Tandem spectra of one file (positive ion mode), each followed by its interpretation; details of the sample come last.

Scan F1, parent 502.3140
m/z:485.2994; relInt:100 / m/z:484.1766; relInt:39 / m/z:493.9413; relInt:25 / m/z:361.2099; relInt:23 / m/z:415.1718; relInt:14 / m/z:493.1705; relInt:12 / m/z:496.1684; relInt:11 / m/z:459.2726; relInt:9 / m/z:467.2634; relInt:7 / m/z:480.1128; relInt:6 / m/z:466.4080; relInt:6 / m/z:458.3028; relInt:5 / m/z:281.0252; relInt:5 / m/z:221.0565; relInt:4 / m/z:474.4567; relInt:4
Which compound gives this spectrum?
Best ion formula, uncertain: C29H44NO6+. This scan alone may not settle the call. Some main peaks are unassigned, so the spectrum may be mixed. RT 272 s.

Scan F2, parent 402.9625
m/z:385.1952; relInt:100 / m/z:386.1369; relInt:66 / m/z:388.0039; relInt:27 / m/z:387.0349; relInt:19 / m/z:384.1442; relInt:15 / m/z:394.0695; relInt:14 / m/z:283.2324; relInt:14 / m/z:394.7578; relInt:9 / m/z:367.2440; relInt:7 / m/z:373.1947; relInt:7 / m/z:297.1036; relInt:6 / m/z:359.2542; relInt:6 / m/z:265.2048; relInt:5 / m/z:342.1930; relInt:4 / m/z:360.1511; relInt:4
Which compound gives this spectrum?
Likely inorganic or metal-containing ion. This scan alone may not settle the call. (p = 0.59). RT 275 s.

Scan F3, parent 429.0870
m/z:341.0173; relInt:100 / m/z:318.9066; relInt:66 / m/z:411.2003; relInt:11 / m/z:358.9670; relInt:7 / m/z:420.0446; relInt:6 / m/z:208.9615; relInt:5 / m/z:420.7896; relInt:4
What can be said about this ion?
Likely siloxane background ion. This scan alone may not settle the call. (p = 0.93). RT 286 s.

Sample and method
Organism: Homo sapiens
Mass spectrometer: LTQ Orbitrap Velos
Preparation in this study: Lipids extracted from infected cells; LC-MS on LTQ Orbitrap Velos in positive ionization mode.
This injection: time: 36 h post-infection; strain: 2B4; treatment: icSARS-CoV delta ORF6 mutant infection; dose: MOI 5; material: cells; method: lipidomics, positive ionization, LTQ Orbitrap Velos
Data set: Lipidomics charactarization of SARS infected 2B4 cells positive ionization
